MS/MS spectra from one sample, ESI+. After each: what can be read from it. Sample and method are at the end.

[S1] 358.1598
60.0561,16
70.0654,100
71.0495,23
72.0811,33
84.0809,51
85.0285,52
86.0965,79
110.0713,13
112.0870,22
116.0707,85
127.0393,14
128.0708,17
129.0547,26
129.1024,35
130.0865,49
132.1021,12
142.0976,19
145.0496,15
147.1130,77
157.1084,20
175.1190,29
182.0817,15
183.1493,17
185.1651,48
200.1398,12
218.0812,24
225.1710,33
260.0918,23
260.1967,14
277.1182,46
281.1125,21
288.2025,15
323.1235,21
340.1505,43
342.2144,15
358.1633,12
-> Neutral losses: H2O to 340.1505, H2O + NH3 to 323.1235. Small ions: 157.1084 C6H13N4O+, 147.1130 C6H15N2O2+, 142.0976 C6H12N3O+, 132.1021 C6H14NO2+, 130.0865 C6H12NO2+, 129.1024 C6H13N2O+, 129.0547 C6H9O3+, 128.0708 C6H10NO2+, 127.0393 C6H7O3+, 116.0707 C5H10NO2+, 112.0870 C5H10N3+, 110.0713 C5H8N3+, 86.0965 C5H12N+, 85.0285 C4H5O2+, 84.0809 C5H10N+, 72.0811 C4H10N+, 71.0495 C4H7O+, 70.0654 C4H8N+. Possible markers: 86.0965 (leucine or isoleucine immonium), 84.0809 (lysine or pipecolate immonium), 70.0654 (proline immonium). Ranked ion formulas (unconfirmed): C15H24N3O7+, score 0.40. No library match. RT 0.3 min.

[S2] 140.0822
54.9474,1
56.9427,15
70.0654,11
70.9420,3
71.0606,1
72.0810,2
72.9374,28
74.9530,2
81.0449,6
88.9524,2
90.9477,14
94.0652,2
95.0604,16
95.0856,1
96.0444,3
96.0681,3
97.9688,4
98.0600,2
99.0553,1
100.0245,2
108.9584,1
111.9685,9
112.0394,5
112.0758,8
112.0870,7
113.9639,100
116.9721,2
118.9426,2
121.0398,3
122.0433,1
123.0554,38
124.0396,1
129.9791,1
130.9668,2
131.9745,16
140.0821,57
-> Ion formula probably C6H10N3O+. May be an in-source fragment. RT 0.4 min.

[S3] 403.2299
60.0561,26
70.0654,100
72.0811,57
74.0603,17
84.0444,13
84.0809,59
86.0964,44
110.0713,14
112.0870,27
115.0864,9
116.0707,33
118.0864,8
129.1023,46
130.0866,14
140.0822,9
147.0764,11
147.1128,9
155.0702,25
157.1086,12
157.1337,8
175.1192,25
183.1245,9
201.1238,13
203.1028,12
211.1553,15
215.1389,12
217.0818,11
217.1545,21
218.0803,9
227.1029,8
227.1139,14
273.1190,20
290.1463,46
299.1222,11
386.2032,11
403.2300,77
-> Ion C16H31N6O6+, likely [M+H]+ of C16H30N6O6; structure open. (p = 0.75). RT 0.5 min.
Annotated peaks: m/z 70.0654 C4H8N+; m/z 72.0811 C4H10N+; m/z 74.0603 C3H8NO+; m/z 84.0444 C4H6NO+; m/z 84.0809 C5H10N+; m/z 86.0964 C5H12N+; m/z 110.0713 C5H8N3+; m/z 112.0870 C5H10N3+; m/z 115.0864 C5H11N2O+; m/z 116.0707 C5H10NO2+; m/z 118.0864 C5H12NO2+; m/z 129.1023 C6H13N2O+; m/z 130.0866 C6H12NO2+; m/z 140.0822 C6H10N3O+; m/z 147.0764 C5H11N2O3+; m/z 147.1128 C6H15N2O2+; m/z 155.0702 C8H11O3+; m/z 157.1086 C6H13N4O+; m/z 157.1337 C8H17N2O+; m/z 175.1192 C6H15N4O2+; m/z 183.1245 C8H15N4O+; m/z 201.1238 C9H17N2O3+; m/z 203.1028 C8H15N2O4+; m/z 211.1553 C10H19N4O+ (loss of C6H12N2O5); m/z 215.1389 C10H19N2O3+ (loss of C6H12N4O3); m/z 217.0818 C8H13N2O5+ (loss of C8H18N4O); m/z 217.1545 C10H21N2O3+ (loss of C6H10N4O3); m/z 227.1029 C10H15N2O4+ (loss of C6H16N4O2); m/z 227.1139 C9H15N4O3+ (loss of C7H16N2O3); m/z 273.1190 C10H17N4O5+ (loss of C6H14N2O); m/z 290.1463 C10H20N5O5+ (loss of C6H11NO); m/z 299.1222 C11H17N5O5+•; m/z 386.2032 C16H28N5O6+ (loss of NH3); m/z 403.2300 C16H31N6O6+ precursor
Candidates for C16H30N6O6 [M+H]+, with the chance of each: isoleucylaspartylarginine, CCC(C)C(N)C(=O)NC(CC(=O)O)C(=O)NC(CCCN=C(N)N)C(=O)O: 18%; leucylaspartylarginine, CC(C)CC(N)C(=O)NC(CC(=O)O)C(=O)NC(CCCN=C(N)N)C(=O)O: 5%; Arg-Ile-Asp, CCC(C)C(NC(=O)C(N)CCCN=C(N)N)C(=O)NC(CC(=O)O)C(=O)O: 3%; aspartylleucylarginine, CC(C)CC(NC(=O)C(N)CC(=O)O)C(=O)NC(CCCN=C(N)N)C(=O)O: 3%; Asp-Ile-Arg, CCC(C)C(NC(=O)C(N)CC(=O)O)C(=O)NC(CCCN=C(N)N)C(=O)O: 3%; not listed: 68%

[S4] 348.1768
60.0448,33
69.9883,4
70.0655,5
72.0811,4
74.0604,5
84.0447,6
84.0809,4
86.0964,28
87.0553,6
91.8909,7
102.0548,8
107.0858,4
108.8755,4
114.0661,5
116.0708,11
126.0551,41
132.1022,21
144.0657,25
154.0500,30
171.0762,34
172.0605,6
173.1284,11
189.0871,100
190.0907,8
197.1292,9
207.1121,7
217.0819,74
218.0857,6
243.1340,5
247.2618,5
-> Tentatively Ser-Glu-Ile, CCC(C)C(NC(=O)C(CCC(=O)O)NC(=O)C(N)CO)C(=O)O or a related isomer (C14H25N3O7, [M+H]+). (p = 0.52). RT 1.0 min.
Annotated peaks: m/z 60.0448 C2H6NO+; m/z 70.0655 C4H8N+; m/z 72.0811 C4H10N+; m/z 74.0604 C3H8NO+; m/z 84.0447 C4H6NO+; m/z 84.0809 C5H10N+; m/z 86.0964 C5H12N+; m/z 87.0553 C3H7N2O+; m/z 102.0548 C4H8NO2+; m/z 114.0661 C4H8N3O+; m/z 116.0708 C5H10NO2+; m/z 126.0551 C6H8NO2+; m/z 132.1022 C6H14NO2+; m/z 144.0657 C6H10NO3+; m/z 154.0500 C7H8NO3+ (loss of C7H18N2O4); m/z 171.0762 C7H11N2O3+ (loss of C7H15NO4); m/z 172.0605 C7H10NO4+ (loss of C7H16N2O3); m/z 173.1284 C8H17N2O2+ (loss of C6H9NO5); m/z 189.0871 C7H13N2O4+ (loss of C7H13NO3); m/z 197.1292 C10H17N2O2+ (loss of C4H9NO5); m/z 207.1121 C11H15N2O2+ (loss of C3H11NO5); m/z 217.0819 C8H13N2O5+ (loss of C6H13NO2); m/z 243.1340 C11H19N2O4+ (loss of C3H7NO3)
Candidates for C14H25N3O7 [M+H]+, with the chance of each: Ser-Glu-Leu, CC(C)CC(NC(=O)C(CCC(=O)O)NC(=O)C(N)CO)C(=O)O: 24%; Ser-Glu-Ile, CCC(C)C(NC(=O)C(CCC(=O)O)NC(=O)C(N)CO)C(=O)O: 7%; not listed: 69%

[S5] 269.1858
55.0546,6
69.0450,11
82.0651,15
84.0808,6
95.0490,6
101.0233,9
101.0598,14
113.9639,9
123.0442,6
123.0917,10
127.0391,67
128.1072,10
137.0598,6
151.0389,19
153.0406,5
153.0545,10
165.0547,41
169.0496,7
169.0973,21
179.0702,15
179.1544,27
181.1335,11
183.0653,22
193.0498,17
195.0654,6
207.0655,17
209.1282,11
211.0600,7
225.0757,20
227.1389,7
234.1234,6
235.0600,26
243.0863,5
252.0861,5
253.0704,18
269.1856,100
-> Neutral losses: C3H6 to 227.1389. Small ions: 169.0973 C8H13N2O2+, 128.1072 C7H14NO+, 127.0391 C6H7O3+, 123.0917 C7H11N2+, 123.0442 C7H7O2+, 101.0598 C5H9O2+, 101.0233 C4H5O3+, 95.0490 C6H7O+, 84.0808 C5H10N+, 82.0651 C5H8N+, 69.0450 C3H5N2+, 55.0546 C4H7+. No formula scored well. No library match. RT 0.6 min.

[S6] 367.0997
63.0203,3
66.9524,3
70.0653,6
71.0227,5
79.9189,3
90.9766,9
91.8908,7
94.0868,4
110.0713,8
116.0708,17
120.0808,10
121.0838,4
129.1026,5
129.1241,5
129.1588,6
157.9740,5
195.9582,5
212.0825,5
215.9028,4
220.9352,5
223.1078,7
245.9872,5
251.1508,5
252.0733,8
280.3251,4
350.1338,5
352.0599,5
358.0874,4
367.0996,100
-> Small ions: 129.1026 C6H13N2O+, 120.0808 C8H10N+, 116.0708 C5H10NO2+, 110.0713 C5H8N3+, 70.0653 C4H8N+. Possible markers: 120.0808 (phenylalanine immonium), 110.0713 (histidine immonium), 70.0653 (proline immonium). No formula scored well. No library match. RT 0.9 min.

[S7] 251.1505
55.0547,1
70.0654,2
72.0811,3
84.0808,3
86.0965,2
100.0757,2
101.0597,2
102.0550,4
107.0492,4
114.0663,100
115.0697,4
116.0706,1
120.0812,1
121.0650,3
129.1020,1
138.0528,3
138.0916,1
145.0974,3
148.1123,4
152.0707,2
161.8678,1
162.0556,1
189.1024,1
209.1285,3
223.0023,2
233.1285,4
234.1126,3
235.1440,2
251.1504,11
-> Small ions: 114.0663 C4H8N3O+. Ranked ion formulas (unconfirmed): C12H19N4O2+, score 0.15. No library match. RT 0.8 min.

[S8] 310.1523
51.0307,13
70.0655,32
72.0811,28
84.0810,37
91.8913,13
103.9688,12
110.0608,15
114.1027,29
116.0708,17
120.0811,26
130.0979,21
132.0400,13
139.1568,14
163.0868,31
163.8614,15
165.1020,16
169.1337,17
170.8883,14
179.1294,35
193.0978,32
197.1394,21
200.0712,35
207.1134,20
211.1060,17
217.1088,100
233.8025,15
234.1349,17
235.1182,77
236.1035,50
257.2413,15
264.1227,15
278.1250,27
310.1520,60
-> Neutral losses: C2H8NO4P to 169.1337. Small ions: 169.1337 C9H17N2O+, 120.0811 C8H10N+, 116.0708 C5H10NO2+, 114.1027 C5H12N3+, 110.0608 C6H8NO+, 84.0810 C5H10N+, 72.0811 C4H10N+, 70.0655 C4H8N+. Possible markers: 120.0811 (phenylalanine immonium), 84.0810 (lysine or pipecolate immonium), 70.0655 (proline immonium). No formula scored well. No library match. RT 0.9 min.

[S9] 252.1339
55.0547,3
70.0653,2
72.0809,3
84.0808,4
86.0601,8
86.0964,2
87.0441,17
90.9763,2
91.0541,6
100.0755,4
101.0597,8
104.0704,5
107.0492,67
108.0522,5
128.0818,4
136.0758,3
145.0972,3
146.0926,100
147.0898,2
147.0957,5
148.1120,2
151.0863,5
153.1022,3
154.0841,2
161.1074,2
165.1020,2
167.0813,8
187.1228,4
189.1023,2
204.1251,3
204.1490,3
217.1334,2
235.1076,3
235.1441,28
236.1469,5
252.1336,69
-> Ion C12H18N3O3+, likely [M+H]+ of C12H17N3O3; structure open. (p = 0.82). RT 0.7 min.
Annotated peaks: m/z 86.0601 C4H8NO+ (loss of C8H10N2O2); m/z 87.0441 C4H7O2+ (loss of C8H11N3O); m/z 91.0541 C7H7+ (loss of C5H11N3O3); m/z 100.0755 C5H10NO+ (loss of C7H8N2O2); m/z 101.0597 C5H9O2+ (loss of C7H9N3O); m/z 104.0704 C4H10NO2+ (loss of C8H8N2O); m/z 107.0492 C7H7O+ (loss of C5H11N3O2); m/z 146.0926 C5H12N3O2+ (loss of C7H6O); m/z 151.0863 C8H11N2O+ (loss of C4H7NO2); m/z 167.0813 C8H11N2O2+ (loss of C4H7NO); m/z 252.1336 C12H18N3O3+ precursor

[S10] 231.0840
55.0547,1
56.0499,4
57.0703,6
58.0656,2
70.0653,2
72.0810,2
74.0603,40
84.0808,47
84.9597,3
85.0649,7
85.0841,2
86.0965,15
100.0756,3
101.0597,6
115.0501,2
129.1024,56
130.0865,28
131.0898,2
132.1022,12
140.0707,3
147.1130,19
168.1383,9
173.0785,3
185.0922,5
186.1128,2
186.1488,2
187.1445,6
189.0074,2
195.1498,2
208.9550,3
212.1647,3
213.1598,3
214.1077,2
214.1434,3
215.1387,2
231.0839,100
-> Small ions: 101.0597 C5H9O2+, 85.0649 C5H9O+, 84.0808 C5H10N+, 74.0603 C3H8NO+, 57.0703 C4H9+, 56.0499 C3H6N+. Possible markers: 84.0808 (lysine or pipecolate immonium). No formula scored well. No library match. RT 0.6 min.

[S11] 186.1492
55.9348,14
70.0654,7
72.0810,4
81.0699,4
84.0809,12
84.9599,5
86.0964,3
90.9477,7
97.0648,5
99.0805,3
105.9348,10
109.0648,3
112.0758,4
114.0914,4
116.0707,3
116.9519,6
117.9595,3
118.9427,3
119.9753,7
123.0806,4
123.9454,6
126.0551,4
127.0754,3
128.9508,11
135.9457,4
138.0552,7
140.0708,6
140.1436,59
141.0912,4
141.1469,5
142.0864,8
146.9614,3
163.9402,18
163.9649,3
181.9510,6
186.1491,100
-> Ion C10H20NO2+, likely [M+H]+ of C10H19NO2; structure open. RT 0.9 min.

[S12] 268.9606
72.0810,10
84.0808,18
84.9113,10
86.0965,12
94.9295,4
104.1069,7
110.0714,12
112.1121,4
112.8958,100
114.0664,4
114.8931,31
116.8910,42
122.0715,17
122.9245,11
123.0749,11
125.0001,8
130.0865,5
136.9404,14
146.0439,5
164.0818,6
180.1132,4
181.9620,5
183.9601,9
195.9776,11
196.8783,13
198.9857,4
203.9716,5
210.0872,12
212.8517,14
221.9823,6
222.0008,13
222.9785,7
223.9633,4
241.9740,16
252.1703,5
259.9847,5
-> No formula scored well. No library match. RT 0.2 min.

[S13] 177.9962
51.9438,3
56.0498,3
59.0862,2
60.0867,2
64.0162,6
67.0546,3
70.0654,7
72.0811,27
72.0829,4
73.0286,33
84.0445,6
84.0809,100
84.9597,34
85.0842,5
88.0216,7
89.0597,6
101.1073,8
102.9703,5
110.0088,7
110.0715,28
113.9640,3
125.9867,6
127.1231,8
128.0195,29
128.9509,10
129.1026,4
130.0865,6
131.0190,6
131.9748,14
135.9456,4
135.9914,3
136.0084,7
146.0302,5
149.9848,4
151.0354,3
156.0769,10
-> No formula scored well. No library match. RT 0.2 min.

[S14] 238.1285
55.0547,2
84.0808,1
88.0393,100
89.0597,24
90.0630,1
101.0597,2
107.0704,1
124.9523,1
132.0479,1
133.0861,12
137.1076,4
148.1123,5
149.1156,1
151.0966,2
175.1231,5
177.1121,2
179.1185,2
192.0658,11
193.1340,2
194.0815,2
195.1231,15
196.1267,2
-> [M+H]+ of C9H19NO6, probably 2-[2-[2-(2-hydroxyethoxy)ethoxy]ethoxy]ethyl carbamate, NC(=O)OCCOCCOCCOCCO. (p = 0.72). RT 0.8 min.
Annotated peaks: m/z 88.0393 C3H6NO2+ (loss of C6H14O4); m/z 89.0597 C4H9O2+ (loss of C5H11NO4); m/z 133.0861 C6H13O3+ (loss of C3H7NO3); m/z 195.1231 C8H19O5+ (loss of HNCO)
Candidates for C9H19NO6 [M+H]+, with the chance of each: 2-[2-[2-(2-hydroxyethoxy)ethoxy]ethoxy]ethyl carbamate, NC(=O)OCCOCCOCCOCCO: 72%; not listed: 28%

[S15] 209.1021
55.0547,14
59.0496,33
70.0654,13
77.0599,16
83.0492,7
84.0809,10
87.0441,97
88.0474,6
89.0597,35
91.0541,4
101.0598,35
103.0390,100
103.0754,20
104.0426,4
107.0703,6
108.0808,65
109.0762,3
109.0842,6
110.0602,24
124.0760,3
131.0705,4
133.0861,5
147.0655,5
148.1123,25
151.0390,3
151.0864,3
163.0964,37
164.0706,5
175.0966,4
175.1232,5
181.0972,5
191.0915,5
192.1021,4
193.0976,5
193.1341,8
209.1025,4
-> Neutral losses: CH2O2 to 163.0964, C5H8O4 to 77.0599. Small ions: 147.0655 C6H11O4+, 110.0602 C6H8NO+, 108.0808 C7H10N+, 107.0703 C4H11O3+, 103.0754 C5H11O2+, 103.0390 C4H7O3+, 101.0598 C5H9O2+, 89.0597 C4H9O2+, 87.0441 C4H7O2+, 84.0809 C5H10N+, 77.0599 C3H9O2+, 70.0654 C4H8N+, 59.0496 C3H7O+, 55.0547 C4H7+. Possible markers: 89.0597 (polyethylene glycol unit). No formula scored well. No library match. RT 0.6 min.

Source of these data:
Sample origin: Homo sapiens
MS platform: Q Exactive
Study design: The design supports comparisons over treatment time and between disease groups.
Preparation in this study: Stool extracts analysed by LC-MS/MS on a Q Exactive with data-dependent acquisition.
Material: feces
Clinical group: inflammatory bowel disease
Time: week 6
Dataset: Untargeted Metabolomics Samples UCSD
